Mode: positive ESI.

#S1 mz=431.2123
	60.0441 [5] <C2H6NO+>
	70.0647 [100] <C4H8N+>
	71.0677 [10]
	72.0809 [20] <C4H10N+>
	79.0559 [5]
	84.0441 [7] <C4H6NO+>
	86.0967 [10] <C5H12N+>
	98.0426 [6]
	98.0617 [5]
	102.0539 [5]
	116.0355 [5]
	120.0810 [44] <C8H10N+>
	132.9739 [4]
	136.0443 [6]
	136.0660 [5]
	149.0603 [9] <C9H9O2+>
	157.0974 [9] <C7H13N2O2+>
	158.0998 [6]
	166.0861 [45] <C9H12NO2+>
	169.1337 [13] <C9H17N2O+>
	185.0905 [13]
	197.1273 [11]
	198.1184 [5]
	203.1039 [9]
	331.1658 [5]
	331.1825 [5] <C10H27N4O8+>
	332.1447 [14] <C13H22N3O7+ (C5H9NO lost)>
	431.2119 [6] <C18H31N4O8+ (precursor)>
-> Likely formula C18H30N4O8 ([M+H]+, ion C18H31N4O8+). RT 224 s.
Chance of each structure for C18H30N4O8 [M+H]+: CC(C)C(N)C(=O)N1CCCC1C(=O)NC(CO)C(=O)NC(CCC(=O)O)C(=O)O (in silico): 0.13 | not listed: 0.87

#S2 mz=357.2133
	55.0546 [13] <C4H7+>
	70.0646 [100] <C4H8N+>
	71.0669 [24]
	72.0799 [28] <C4H10N+>
	84.0444 [31] <C4H6NO+>
	84.0809 [47] <C5H10N+>
	86.0967 [23] <C5H12N+>
	103.0521 [15]
	110.0708 [13] <C5H8N3+>
	120.0698 [12]
	121.0827 [10]
	132.0990 [15]
	141.1008 [11]
	144.1046 [12]
	147.0759 [36] <C5H11N2O3+>
	147.1137 [16] <C6H15N2O2+>
	166.0849 [12] <C7H10N4O+•>
	167.0938 [10] <C9H13NO2+•>
	183.1113 [16]
	183.1475 [42]
	184.1562 [11]
	199.0756 [11] <C13H11O2+>
	211.1426 [27]
	226.1532 [18]
	229.1530 [35]
	245.1099 [11]
	260.1567 [15]
	266.0923 [15]
-> Best ion formula, uncertain: C16H29N4O5+. RT 231 s.
Chance of each structure for C16H28N4O5 [M+H]+: Pro-Ile-Gln, CCC(C)C(NC(=O)C1CCCN1)C(=O)NC(CCC(N)=O)C(=O)O: 0.14 | Gln-Pro-Ile, CCC(C)C(NC(=O)C1CCCN1C(=O)C(N)CCC(N)=O)C(=O)O: 0.05 | not listed: 0.81

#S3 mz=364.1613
	70.0648 [28] <C4H8N+>
	77.0389 [2]
	93.0692 [6] <C7H9+>
	103.0539 [19] <C8H7+>
	104.0574 [4]
	107.0504 [7]
	110.0713 [7] <C5H8N3+>
	120.0809 [100] <C8H10N+>
	121.0833 [7]
	131.0486 [4] <C9H7O+>
	149.0599 [4] <C9H9O2+>
	153.1037 [2]
	156.0770 [18] <C6H10N3O2+>
	159.0767 [2]
	166.0604 [4]
	166.0867 [70] <C9H12NO2+>
	167.0894 [6]
	181.0981 [14] <C9H13N2O2+>
	199.1074 [19] <C9H15N2O3+>
	200.1103 [4]
	223.1538 [2]
	229.1551 [6]
-> Likely formula C16H21N5O5 ([M+H]+, ion C16H22N5O5+). A better scan would help confirm this. RT 229 s.
Chance of each structure for C16H21N5O5 [M+H]+: O=C1CCC(C(=O)N2CCCC2C(=O)NC(Cc2cnc[nH]2)C(=O)O)N1 (in silico): 0.08 | C=C(NC(C)=O)C(=O)N1CCCC1C(=O)NC(Cc1cnc[nH]1)C(=O)O (in silico): 0.05 | not listed: 0.87

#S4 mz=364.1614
	56.0499 [4] <C3H6N+>
	70.0648 [20] <C4H8N+>
	77.0392 [3]
	83.0604 [3]
	84.0447 [6] <C4H6NO+>
	93.0700 [2]
	103.0549 [13] <C8H7+>
	105.0460 [4]
	107.0499 [3]
	110.0722 [17]
	112.0885 [2]
	120.0806 [100] <C8H10N+>
	121.0846 [12]
	125.0710 [3]
	149.0596 [2]
	153.1005 [2]
	156.0758 [8] <C6H10N3O2+>
	166.0862 [63] <C9H12NO2+>
	167.0891 [4]
	181.0968 [10] <C9H13N2O2+>
	199.1078 [19] <C9H15N2O3+>
	200.1131 [3]
	229.1542 [3]
-> Likely formula C16H21N5O5 ([M+H]+, ion C16H22N5O5+). A better scan would help confirm this. RT 227 s.
Chance of each structure for C16H21N5O5 [M+H]+: O=C1CCC(C(=O)N2CCCC2C(=O)NC(Cc2cnc[nH]2)C(=O)O)N1 (in silico): 0.08 | C=C(NC(C)=O)C(=O)N1CCCC1C(=O)NC(Cc1cnc[nH]1)C(=O)O (in silico): 0.05 | not listed: 0.87

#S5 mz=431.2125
	55.0536 [7] <C4H7+>
	70.0652 [100] <C4H8N+>
	72.0812 [37] <C4H10N+>
	83.0128 [7] <C4H3O2+>
	84.0438 [9] <C4H6NO+>
	86.0960 [52] <C5H12N+>
	88.0373 [9]
	116.0701 [13] <C5H10NO2+>
	120.0829 [13]
	126.0719 [9]
	128.0699 [8] <C6H10NO2+>
	129.1031 [12] <C6H13N2O+>
	133.0612 [8] <C4H9N2O3+>
	136.0638 [10]
	157.0961 [27] <C7H13N2O2+>
	166.0902 [15]
	169.1318 [15]
	170.1365 [13]
	185.0940 [34] <C11H11N3+•>
	197.1279 [23] <C10H17N2O2+>
	198.1251 [8]
	203.1029 [17] <C8H15N2O4+>
	215.1454 [14]
	219.1354 [9]
	265.1285 [8]
	314.1346 [10] <C13H20N3O6+>
	332.1502 [44]
	333.1506 [9]
-> Likely formula C18H30N4O8 ([M+H]+, ion C18H31N4O8+). Likely class: Polypeptides. A better scan would help confirm this. RT 229 s.
Chance of each structure for C18H30N4O8 [M+H]+: CC(C)C(N)C(=O)N1CCCC1C(=O)NC(CO)C(=O)NC(CCC(=O)O)C(=O)O (in silico): 0.18 | not listed: 0.82

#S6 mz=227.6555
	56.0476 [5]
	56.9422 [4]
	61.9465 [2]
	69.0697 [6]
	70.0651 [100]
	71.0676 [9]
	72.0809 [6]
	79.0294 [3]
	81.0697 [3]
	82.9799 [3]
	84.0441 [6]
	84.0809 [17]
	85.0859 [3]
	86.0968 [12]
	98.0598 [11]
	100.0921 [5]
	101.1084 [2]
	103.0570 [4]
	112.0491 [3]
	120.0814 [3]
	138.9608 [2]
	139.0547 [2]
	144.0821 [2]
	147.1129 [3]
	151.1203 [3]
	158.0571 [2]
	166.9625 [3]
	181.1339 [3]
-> Unassigned. RT 227 s.

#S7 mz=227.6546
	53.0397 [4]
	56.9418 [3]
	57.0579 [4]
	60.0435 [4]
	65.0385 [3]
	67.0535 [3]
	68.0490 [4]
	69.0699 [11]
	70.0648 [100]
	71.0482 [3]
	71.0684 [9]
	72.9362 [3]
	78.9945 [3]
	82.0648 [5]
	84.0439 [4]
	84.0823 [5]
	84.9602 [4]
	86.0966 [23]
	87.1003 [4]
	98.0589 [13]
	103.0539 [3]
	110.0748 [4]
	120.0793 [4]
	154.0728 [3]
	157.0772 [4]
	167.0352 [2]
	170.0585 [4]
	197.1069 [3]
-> Unassigned. RT 227 s.

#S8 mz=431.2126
	60.0461 [5]
	67.9806 [9]
	70.0650 [100] <C4H8N+>
	71.0669 [6]
	72.0800 [19] <C4H10N+>
	83.0598 [5] <C4H7N2+>
	84.0855 [5]
	86.0971 [17] <C5H12N+>
	98.0599 [5] <C5H8NO+>
	120.0802 [51] <C8H10N+>
	126.0547 [5] <C6H8NO2+>
	136.0637 [5]
	140.0895 [5]
	157.0967 [10] <C7H13N2O2+>
	158.0924 [5] <C6H12N3O2+>
	166.0865 [24] <C9H12NO2+>
	169.1362 [11]
	185.0905 [21]
	197.1285 [7] <C10H17N2O2+>
	203.1022 [17] <C8H15N2O4+>
	212.1028 [6] <C9H14N3O3+>
	217.0818 [8] <C8H13N2O5+>
	223.0722 [5] <C10H11N2O4+>
	235.0910 [10]
	246.1124 [6]
	331.1572 [9]
	332.1462 [26]
	431.2143 [8] <C18H31N4O8+ (precursor)>
-> Likely formula C18H30N4O8 ([M+H]+, ion C18H31N4O8+). RT 226 s.
Chance of each structure for C18H30N4O8 [M+H]+: CC(C)C(N)C(=O)N1CCCC1C(=O)NC(CO)C(=O)NC(CCC(=O)O)C(=O)O (in silico): 0.13 | not listed: 0.87

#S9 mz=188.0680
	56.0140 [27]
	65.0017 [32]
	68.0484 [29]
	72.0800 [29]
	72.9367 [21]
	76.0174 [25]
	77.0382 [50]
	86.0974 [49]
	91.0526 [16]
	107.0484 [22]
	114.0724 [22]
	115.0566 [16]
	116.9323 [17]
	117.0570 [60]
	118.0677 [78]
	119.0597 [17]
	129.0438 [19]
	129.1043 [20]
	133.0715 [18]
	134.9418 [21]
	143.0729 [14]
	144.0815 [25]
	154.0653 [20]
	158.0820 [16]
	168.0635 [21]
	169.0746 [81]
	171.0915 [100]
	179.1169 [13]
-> Best ion formula, uncertain: C9H11NNaO2+. A better scan would help confirm this. RT 225 s.

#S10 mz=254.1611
	70.0651 [19] <C4H8N+>
	98.0606 [4] <C5H8NO+>
	125.0706 [7] <C6H9N2O+>
	167.1174 [5] <C9H15N2O+ (C2H5N3O lost)>
	194.1288 [9] <C10H16N3O+ (CH4N2O lost)>
	195.1127 [100] <C10H15N2O2+ (CH5N3 lost)>
	196.1156 [9]
	237.1344 [3]
	254.1618 [33] <C11H20N5O2+ (precursor)>
-> Tentatively Verpacamide A, NC(N)=NCCCC1NC(=O)C2CCCN2C1=O or a related isomer (C11H19N5O2, [M+H]+). Likely class: Carboxylic acids and derivatives. RT 228 s.
Chance of each structure for C11H19N5O2 [M+H]+: Verpacamide A, NC(N)=NCCCC1NC(=O)C2CCCN2C1=O: 0.59 | not listed: 0.41

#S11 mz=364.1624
	70.0650 [24] <C4H8N+>
	77.0377 [10] <C6H5+>
	78.0428 [4]
	83.0605 [5] <C4H7N2+>
	84.0429 [9]
	84.0805 [3]
	86.0994 [2]
	101.0099 [2]
	103.0547 [16] <C8H7+>
	104.0585 [4]
	105.0467 [2]
	110.0714 [17] <C5H8N3+>
	120.0806 [100] <C8H10N+>
	121.0843 [11]
	125.0707 [2]
	153.1028 [11] <C8H13N2O+>
	156.0765 [15] <C6H10N3O2+>
	166.0596 [5]
	166.0862 [75] <C9H12NO2+>
	167.0896 [10]
	175.1068 [4]
	181.0977 [15] <C9H13N2O2+>
	199.1102 [19] <C12H13N3+•>
	209.0943 [5]
	229.1538 [7]
	235.1171 [8]
	364.1639 [3] <C16H22N5O5+ (precursor)>
-> Likely formula C16H21N5O5 ([M+H]+, ion C16H22N5O5+). A better scan would help confirm this. RT 231 s.
Chance of each structure for C16H21N5O5 [M+H]+: O=C1CCC(C(=O)N2CCCC2C(=O)NC(Cc2cnc[nH]2)C(=O)O)N1 (in silico): 0.08 | C=C(NC(C)=O)C(=O)N1CCCC1C(=O)NC(Cc1cnc[nH]1)C(=O)O (in silico): 0.04 | not listed: 0.88

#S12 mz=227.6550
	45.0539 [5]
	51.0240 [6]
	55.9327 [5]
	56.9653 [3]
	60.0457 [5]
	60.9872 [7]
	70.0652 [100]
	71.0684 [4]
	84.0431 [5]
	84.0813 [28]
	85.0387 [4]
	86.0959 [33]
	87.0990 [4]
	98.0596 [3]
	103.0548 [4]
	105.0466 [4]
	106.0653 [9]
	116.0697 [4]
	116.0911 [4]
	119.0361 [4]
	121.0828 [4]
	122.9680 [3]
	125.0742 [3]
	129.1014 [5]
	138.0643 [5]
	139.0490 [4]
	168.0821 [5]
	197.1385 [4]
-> Unknown. RT 224 s.

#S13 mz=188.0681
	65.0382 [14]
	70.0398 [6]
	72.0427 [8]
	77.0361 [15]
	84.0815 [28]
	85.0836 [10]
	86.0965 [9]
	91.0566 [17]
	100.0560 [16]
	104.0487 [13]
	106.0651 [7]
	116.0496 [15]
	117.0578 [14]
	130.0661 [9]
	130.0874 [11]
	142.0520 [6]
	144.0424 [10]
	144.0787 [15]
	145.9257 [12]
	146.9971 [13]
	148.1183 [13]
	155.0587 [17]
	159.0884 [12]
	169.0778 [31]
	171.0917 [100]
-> Best ion formula, uncertain: C9H11NNaO2+. RT 224 s.

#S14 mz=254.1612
	70.0651 [18] <C4H8N+>
	98.0605 [5] <C5H8NO+>
	125.0703 [4] <C6H9N2O+>
	167.1181 [6] <C9H15N2O+ (C2H5N3O lost)>
	194.1292 [10] <C10H16N3O+ (CH4N2O lost)>
	195.1129 [100] <C10H15N2O2+ (CH5N3 lost)>
	196.1162 [6]
	254.1615 [31] <C11H20N5O2+ (precursor)>
-> Tentatively Verpacamide A, NC(N)=NCCCC1NC(=O)C2CCCN2C1=O or a related isomer (C11H19N5O2, [M+H]+). Likely class: Carboxylic acids and derivatives. RT 228 s.
Chance of each structure for C11H19N5O2 [M+H]+: Verpacamide A, NC(N)=NCCCC1NC(=O)C2CCCN2C1=O: 0.60 | not listed: 0.40

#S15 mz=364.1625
	70.0651 [18] <C4H8N+>
	79.0538 [7] <C6H7+>
	84.0441 [8] <C4H6NO+>
	93.0682 [3]
	95.0601 [3]
	103.0553 [14]
	104.0577 [4]
	110.0714 [16] <C5H8N3+>
	120.0807 [100] <C8H10N+>
	121.0845 [6]
	149.0607 [4]
	153.1027 [6] <C8H13N2O+>
	156.0766 [14] <C6H10N3O2+>
	166.0862 [77] <C9H12NO2+>
	181.0963 [8] <C9H13N2O2+>
	199.1074 [22] <C9H15N2O3+>
	200.1139 [3]
	234.1208 [2]
	364.1628 [5] <C16H22N5O5+ (precursor)>
-> Best ion formula, uncertain: C16H22N5O5+. A better scan would help confirm this. RT 230 s.
Chance of each structure for C16H21N5O5 [M+H]+: O=C1CCC(C(=O)N2CCCC2C(=O)NC(Cc2cnc[nH]2)C(=O)O)N1 (in silico): 0.07 | C=C(NC(C)=O)C(=O)N1CCCC1C(=O)NC(Cc1cnc[nH]1)C(=O)O (in silico): 0.05 | not listed: 0.88

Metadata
Organism: Pseudomonas aeruginosa
MS platform: timsTOF Pro
Study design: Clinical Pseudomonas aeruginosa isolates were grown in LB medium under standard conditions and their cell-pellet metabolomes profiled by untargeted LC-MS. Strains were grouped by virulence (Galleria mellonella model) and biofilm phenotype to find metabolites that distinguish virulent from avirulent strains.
Sample metadata: material: bacterial cell pellet; medium: LB medium; extract: methanol; strain: isolate CH4681; method: reversed-phase C18 LC-MS, ESI positive, timsTOF Pro; time: grown to OD600 about 2
Study: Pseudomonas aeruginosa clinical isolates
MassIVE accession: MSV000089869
